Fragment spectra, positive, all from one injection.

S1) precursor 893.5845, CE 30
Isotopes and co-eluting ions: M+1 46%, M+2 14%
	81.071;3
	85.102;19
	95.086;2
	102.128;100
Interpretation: Fragments with one fitting formula: 102.128 C6H16N+, 85.102 C6H13+. No formula scored well. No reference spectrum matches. Retention 1605 s.

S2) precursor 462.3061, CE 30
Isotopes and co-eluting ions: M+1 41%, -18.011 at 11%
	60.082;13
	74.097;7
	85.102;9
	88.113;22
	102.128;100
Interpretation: Fragments with one fitting formula: 102.128 C6H16N+, 88.113 C5H14N+, 85.102 C6H13+, 74.097 C4H12N+, 60.082 C3H10N+. Ranked ion formulas (unconfirmed): C23H44NO8+ (88% of fragment height). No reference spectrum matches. Retention 1608 s.

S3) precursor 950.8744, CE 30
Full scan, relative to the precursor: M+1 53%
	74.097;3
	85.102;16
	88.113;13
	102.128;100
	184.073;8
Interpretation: Fragments with one fitting formula: 102.128 C6H16N+, 88.113 C5H14N+, 85.102 C6H13+. No formula scored well. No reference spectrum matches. Retention 1609 s.

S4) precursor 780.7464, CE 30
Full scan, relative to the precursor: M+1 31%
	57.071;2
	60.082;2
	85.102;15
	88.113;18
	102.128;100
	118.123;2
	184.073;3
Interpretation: Fragments with one fitting formula: 102.128 C6H16N+, 88.113 C5H14N+, 85.102 C6H13+. No formula scored well. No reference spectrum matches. Retention 1609 s.

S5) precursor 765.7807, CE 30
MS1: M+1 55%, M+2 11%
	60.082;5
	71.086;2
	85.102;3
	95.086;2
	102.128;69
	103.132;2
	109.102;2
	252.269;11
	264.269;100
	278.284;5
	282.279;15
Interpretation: Ion C49H101N2O3+, likely [M+NH4]+ of C49H97NO3; structure open. Retention 1612 s.
Annotated peaks: 282.279 = C18H36NO+; 278.284 = C19H36N+; 264.269 = C18H34N+; 252.269 = C17H34N+; 102.128 = C6H16N+; 60.082 = C3H10N+

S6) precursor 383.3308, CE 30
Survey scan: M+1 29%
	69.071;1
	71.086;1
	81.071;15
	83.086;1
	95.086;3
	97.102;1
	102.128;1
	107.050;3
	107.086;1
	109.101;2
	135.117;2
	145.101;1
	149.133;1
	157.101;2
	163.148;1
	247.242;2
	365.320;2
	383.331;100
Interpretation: Tentatively 3,5-cholestadien-7-one, CC(C)CCCC(C)C1CCC2C3C(=O)C=C4C=CCCC4(C)C3CCC12C or a related isomer (C27H42O, [M+H]+). Likely class: Steroids and steroid derivatives. Retention 1612 s.
Candidates for C27H42O [M+H]+, with the chance of each: 3,5-cholestadien-7-one, CC(C)CCCC(C)C1CCC2C3C(=O)C=C4C=CCCC4(C)C3CCC12C 0.23; CC(C)CCCC(C)C1CCC2C3=CC=C4CC(=O)CCC4(C)C3CCC21C 0.20; CC(C)CCCC(C)C1CCC2C3=CC(=O)C4CC=CCC4(C)C3CCC21C 0.06; other 0.51
Annotated peaks: 383.331 = C27H43O+ precursor; 365.320 = C27H41+ (loss of H2O); 247.242 = C18H31+; 163.148 = C12H19+; 157.101 = C12H13+; 149.133 = C11H17+; 145.101 = C11H13+; 135.117 = C10H15+; 109.101 = C8H13+; 107.086 = C8H11+; 107.050 = C7H7O+; 97.102 = C7H13+; 95.086 = C7H11+; 83.086 = C6H11+; 81.071 = C6H9+; 71.086 = C5H11+; 69.071 = C5H9+

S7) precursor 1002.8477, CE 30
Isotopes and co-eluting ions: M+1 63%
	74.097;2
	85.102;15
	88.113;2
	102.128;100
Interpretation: Fragments with one fitting formula: 102.128 C6H16N+, 85.102 C6H13+. No formula scored well. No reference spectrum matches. Retention 1612 s.

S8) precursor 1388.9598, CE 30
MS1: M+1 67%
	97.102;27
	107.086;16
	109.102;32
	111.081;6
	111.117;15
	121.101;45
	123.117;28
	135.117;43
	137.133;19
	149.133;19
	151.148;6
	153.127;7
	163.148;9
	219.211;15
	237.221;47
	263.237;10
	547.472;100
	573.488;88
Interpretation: Fragments with one fitting formula: 163.148 C12H19+, 153.127 C10H17O+, 151.148 C11H19+, 149.133 C11H17+, 137.133 C10H17+, 135.117 C10H15+, 123.117 C9H15+, 121.101 C9H13+, 111.117 C8H15+, 111.081 C7H11O+, 109.102 C8H13+, 107.086 C8H11+, 97.102 C7H13+. No formula scored well. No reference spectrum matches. Retention 1614 s.

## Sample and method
Organism: Homo sapiens
Instrument: Thermo Q Exactive Orbitrap
Preparation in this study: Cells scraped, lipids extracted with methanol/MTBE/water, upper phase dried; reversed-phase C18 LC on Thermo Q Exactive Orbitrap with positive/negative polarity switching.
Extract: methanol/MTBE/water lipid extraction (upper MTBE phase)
Material: pancreatic cancer cells
Strain: MiaPaCa-2
Sample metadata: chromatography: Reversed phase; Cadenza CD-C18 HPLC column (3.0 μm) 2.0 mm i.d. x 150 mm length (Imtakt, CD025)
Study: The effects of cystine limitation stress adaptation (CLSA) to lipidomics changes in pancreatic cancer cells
